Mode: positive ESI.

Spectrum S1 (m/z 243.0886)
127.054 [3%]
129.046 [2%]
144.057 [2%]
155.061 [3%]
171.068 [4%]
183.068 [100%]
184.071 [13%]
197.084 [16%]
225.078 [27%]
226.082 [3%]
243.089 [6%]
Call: [M+H]+ of C12H10N4O2; best candidate, uncertain: 3-([1,2,4]triazolo[3,4-a]phthalazin-3-yl)propanoic acid, O=C(O)CCc1nnc2c3ccccc3cnn12. Eluted at 3.1 min.
Possible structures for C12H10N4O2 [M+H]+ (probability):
  3-([1,2,4]triazolo[3,4-a]phthalazin-3-yl)propanoic acid, O=C(O)CCc1nnc2c3ccccc3cnn12, p=0.57
  O=C(O)CCN1N=Cc2cccc3cnnc1c23, p=0.11
  3-([1,2,4]triazolo[1,5-c]quinazolin-2-yl)propanoic acid, O=C(O)CCc1nc2c3ccccc3ncn2n1, p=0.06
  something else, p=0.26
Peak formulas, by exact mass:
  171.068 = C9H7N4+ loss of C3H4O2
  183.068 = C10H7N4+ loss of C2H4O2
  197.084 = C11H9N4+ loss of CH2O2
  225.078 = C12H9N4O+ loss of H2O
  243.089 = C12H11N4O2+ precursor

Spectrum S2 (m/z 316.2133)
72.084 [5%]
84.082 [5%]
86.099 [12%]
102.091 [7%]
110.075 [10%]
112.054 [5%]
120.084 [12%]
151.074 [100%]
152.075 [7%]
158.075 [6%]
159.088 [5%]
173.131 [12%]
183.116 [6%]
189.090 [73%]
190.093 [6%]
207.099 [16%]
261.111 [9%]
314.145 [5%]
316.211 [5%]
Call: Ion formula probably C16H30NO5+. A better scan would help confirm this. Some main peaks are unassigned, so the spectrum may be mixed. Eluted at 2.5 min.

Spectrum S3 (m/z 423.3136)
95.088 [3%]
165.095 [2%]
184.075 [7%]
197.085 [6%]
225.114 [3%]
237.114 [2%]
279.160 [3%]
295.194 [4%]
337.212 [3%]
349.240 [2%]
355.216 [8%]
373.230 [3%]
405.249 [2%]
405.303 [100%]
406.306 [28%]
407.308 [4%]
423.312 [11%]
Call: Tentative formulas, best first: C25H43O5+ (score 0.71, explains 49%); C26H39N4O+ (score 0.20, explains 47%). The first would be C25H42O5 as [M+H]+. Eluted at 7.3 min.

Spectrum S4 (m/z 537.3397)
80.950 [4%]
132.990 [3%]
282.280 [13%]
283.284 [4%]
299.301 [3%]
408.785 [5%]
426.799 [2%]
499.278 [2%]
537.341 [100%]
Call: Ion formula probably C28H50NaO8+. Another ion of the same compound would help confirm this. Eluted at 12.1 min.

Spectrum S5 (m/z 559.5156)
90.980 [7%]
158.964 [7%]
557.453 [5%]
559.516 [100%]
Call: Reads as inorganic or metal-containing ion. A better scan would help confirm this. Eluted at 12.0 min.

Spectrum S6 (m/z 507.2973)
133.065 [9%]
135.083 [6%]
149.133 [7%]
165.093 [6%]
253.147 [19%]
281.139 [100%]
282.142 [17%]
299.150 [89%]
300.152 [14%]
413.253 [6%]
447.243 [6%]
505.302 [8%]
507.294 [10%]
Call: Small ions: 165.093 C10H13O2+, 149.133 C11H17+. Eluted at 5.1 min.

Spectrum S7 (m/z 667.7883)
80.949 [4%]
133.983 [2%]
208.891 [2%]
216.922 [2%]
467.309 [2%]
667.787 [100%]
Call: Reads as inorganic or metal-containing ion. Eluted at 10.4 min.

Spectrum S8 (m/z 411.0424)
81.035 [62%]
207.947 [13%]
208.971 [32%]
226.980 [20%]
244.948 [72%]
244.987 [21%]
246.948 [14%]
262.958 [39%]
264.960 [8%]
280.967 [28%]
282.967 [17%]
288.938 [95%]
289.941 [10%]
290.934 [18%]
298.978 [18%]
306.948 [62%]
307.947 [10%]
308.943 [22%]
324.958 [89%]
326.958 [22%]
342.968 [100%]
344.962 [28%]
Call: Reads as inorganic or metal-containing ion. Eluted at 4.2 min.

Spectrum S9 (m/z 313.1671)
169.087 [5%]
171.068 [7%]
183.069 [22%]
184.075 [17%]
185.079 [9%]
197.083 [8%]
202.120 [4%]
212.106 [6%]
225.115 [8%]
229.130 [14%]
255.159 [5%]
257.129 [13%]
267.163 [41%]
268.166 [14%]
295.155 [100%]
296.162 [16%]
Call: Ion formula probably C17H21N4O2+. Eluted at 4.5 min.

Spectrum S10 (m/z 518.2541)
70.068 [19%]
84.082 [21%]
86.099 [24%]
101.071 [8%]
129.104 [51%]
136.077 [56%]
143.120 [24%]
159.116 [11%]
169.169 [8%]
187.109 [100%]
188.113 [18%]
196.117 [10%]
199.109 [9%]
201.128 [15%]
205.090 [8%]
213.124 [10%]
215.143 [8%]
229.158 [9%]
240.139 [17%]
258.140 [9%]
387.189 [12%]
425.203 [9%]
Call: Small ions: 143.120 C7H15N2O+, 101.071 C4H9N2O+, 84.082 C5H10N+. Commonly read as 84.082 (lysine or pipecolate immonium), though other structures fit. Eluted at 2.8 min.

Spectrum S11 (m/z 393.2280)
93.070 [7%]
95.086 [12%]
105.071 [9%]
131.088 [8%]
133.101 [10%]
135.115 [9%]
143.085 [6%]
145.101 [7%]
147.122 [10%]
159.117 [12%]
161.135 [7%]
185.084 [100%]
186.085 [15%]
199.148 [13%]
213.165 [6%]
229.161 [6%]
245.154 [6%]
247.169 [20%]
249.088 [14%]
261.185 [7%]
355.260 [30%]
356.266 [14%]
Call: Ion formula probably C22H33O6+. Some main peaks are unassigned, so the spectrum may be mixed. Eluted at 4.8 min.

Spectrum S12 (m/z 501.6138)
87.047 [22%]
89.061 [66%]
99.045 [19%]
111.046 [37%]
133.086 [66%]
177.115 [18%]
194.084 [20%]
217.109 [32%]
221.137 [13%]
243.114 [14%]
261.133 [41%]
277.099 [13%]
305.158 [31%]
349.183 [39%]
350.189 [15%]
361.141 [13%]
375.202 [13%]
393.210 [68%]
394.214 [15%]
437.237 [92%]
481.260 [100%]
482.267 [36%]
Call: Small ions: 99.045 C5H7O2+, 89.061 C4H9O2+. Commonly read as 89.061 (polyethylene glycol unit), though other structures fit. Eluted at 4.1 min.

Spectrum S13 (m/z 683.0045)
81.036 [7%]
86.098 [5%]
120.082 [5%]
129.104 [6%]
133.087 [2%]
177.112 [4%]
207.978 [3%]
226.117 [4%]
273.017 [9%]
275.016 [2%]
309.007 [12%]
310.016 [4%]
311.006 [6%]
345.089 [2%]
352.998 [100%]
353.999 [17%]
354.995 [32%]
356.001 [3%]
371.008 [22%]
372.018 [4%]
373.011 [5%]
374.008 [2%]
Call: Small ions: 129.104 C6H13N2O+, 86.098 C5H12N+. Eluted at 4.2 min.

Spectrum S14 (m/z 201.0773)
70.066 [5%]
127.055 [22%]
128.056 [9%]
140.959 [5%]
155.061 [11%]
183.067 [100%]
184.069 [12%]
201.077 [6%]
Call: Losses from the precursor: H2O to 183.067. Small ions: 70.066 C4H8N+. Eluted at 2.5 min.

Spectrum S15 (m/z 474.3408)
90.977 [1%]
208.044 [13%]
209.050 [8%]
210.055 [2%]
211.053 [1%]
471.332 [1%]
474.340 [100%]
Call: Tentative formulas, best first: C23H49NNaO7+ (score 0.20, explains 85%). Eluted at 10.9 min.

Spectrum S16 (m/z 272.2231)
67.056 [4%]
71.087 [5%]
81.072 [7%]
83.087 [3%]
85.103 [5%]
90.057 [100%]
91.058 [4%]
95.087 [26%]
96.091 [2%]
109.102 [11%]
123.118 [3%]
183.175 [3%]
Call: Ion formula probably C15H30NO3+. Another ion of the same compound would help confirm this. Eluted at 6.2 min.
Peak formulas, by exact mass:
  71.087 = C5H11+
  85.103 = C6H13+ loss of C9H17NO3
  90.057 = C3H8NO2+ loss of C12H22O
  95.087 = C7H11+ loss of C8H19NO3
  109.102 = C8H13+ loss of C7H17NO3

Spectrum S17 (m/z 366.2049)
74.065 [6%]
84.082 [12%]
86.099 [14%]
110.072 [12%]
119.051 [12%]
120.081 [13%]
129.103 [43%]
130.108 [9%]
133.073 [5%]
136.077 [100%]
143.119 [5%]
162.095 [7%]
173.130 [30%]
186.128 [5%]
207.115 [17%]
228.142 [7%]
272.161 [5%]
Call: Likely formula C18H27N3O5 ([M+H]+, ion C18H28N3O5+). Eluted at 2.8 min.
Possible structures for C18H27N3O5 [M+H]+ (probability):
  Ala-Tyr-Leu, CC(C)CC(NC(=O)C(Cc1ccc(O)cc1)NC(=O)C(C)N)C(=O)O, p=0.05
  Ala-Tyr-Ile, CCC(C)C(NC(=O)C(Cc1ccc(O)cc1)NC(=O)C(C)N)C(=O)O, p=0.04
  Tyr-Ala-Leu, CC(C)CC(NC(=O)C(C)NC(=O)C(N)Cc1ccc(O)cc1)C(=O)O, p=0.04
  something else, p=0.87
Peak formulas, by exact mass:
  84.082 = C5H10N+
  110.072 = C5H8N3+
  119.051 = C8H7O+
  120.081 = C8H10N+
  129.103 = C6H13N2O+
  136.077 = C8H10NO+
  143.119 = C7H15N2O+
  173.130 = C8H17N2O2+ loss of C10H11NO3
  207.115 = C11H15N2O2+ loss of C7H13NO3
  272.161 = C12H22N3O4+ loss of C6H6O

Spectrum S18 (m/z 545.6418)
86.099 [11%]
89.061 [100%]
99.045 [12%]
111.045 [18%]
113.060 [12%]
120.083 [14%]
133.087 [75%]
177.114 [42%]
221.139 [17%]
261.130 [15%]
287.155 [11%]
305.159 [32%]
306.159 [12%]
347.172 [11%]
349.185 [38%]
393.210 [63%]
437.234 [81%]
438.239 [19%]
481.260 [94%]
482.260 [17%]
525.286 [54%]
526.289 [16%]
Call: Small ions: 111.045 C6H7O2+, 99.045 C5H7O2+, 89.061 C4H9O2+. Commonly read as 89.061 (polyethylene glycol unit), though other structures fit. Eluted at 4.2 min.

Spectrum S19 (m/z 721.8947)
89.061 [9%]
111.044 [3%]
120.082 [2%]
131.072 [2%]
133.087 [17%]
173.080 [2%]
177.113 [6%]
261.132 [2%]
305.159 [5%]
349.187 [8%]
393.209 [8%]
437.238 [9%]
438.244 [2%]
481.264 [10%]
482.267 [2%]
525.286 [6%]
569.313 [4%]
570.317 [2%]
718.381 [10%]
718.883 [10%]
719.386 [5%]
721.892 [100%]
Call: Small ions: 133.087 C6H13O3+, 131.072 C6H11O3+, 120.082 C8H10N+, 89.061 C4H9O2+. Commonly read as 133.087 (polyethylene glycol unit), 89.061 (polyethylene glycol unit), though other structures fit. Eluted at 4.0 min.

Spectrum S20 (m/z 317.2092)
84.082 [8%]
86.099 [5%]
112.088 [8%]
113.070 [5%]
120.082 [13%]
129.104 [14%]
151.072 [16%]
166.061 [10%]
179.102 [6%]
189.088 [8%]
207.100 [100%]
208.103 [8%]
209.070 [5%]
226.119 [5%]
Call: Small ions: 129.104 C6H13N2O+. Eluted at 2.5 min.

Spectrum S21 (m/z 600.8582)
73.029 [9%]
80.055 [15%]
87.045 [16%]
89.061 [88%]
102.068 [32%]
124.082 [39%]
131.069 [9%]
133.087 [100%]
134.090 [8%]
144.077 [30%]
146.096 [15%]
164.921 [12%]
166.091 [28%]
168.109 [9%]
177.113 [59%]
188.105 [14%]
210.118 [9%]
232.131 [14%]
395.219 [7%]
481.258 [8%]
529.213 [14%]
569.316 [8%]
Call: Small ions: 144.077 C5H10N3O2+, 133.087 C6H13O3+, 89.061 C4H9O2+, 87.045 C4H7O2+, 73.029 C3H5O2+. Commonly read as 133.087 (polyethylene glycol unit), 89.061 (polyethylene glycol unit), though other structures fit. Eluted at 5.0 min.

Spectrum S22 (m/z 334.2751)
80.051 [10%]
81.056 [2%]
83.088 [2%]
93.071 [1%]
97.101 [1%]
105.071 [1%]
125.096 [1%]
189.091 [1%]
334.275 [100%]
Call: [M]+ of C21H36NO2; probably 16-pyridin-1-ium-1-ylhexadecanoic acid, O=C(O)CCCCCCCCCCCCCCC[n+]1ccccc1 or a near isomer. Eluted at 5.2 min.
Possible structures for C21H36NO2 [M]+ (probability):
  16-pyridin-1-ium-1-ylhexadecanoic acid, O=C(O)CCCCCCCCCCCCCCC[n+]1ccccc1, p=0.70
  something else, p=0.30
Peak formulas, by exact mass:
  80.051 = C5H6N+
  93.071 = C7H9+
  105.071 = C8H9+
  334.275 = C21H36NO2+ precursor

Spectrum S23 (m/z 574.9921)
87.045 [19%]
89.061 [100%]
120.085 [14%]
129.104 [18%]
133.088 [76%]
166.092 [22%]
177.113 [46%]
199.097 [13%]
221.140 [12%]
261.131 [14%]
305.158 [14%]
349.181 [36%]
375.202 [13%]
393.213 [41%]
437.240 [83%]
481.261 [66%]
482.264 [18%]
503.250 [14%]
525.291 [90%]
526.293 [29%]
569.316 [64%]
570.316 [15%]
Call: Small ions: 133.088 C6H13O3+, 129.104 C6H13N2O+, 87.045 C4H7O2+. Commonly read as 133.088 (polyethylene glycol unit), though other structures fit. Eluted at 4.2 min.

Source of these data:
Organism or sample type: Homo sapiens
Acquired on: maXis
Preparation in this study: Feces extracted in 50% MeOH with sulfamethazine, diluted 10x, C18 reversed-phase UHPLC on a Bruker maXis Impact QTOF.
Sample: treatment: with buffer; method: C18 RP-UHPLC, Bruker maXis Impact; extract: 50% methanol; clinical group: HIV infection with opioid and methamphetamine addiction; material: feces
Study: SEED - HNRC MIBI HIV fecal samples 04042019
Tags: CMI, SEED, HIV, fecal, Human
Accession: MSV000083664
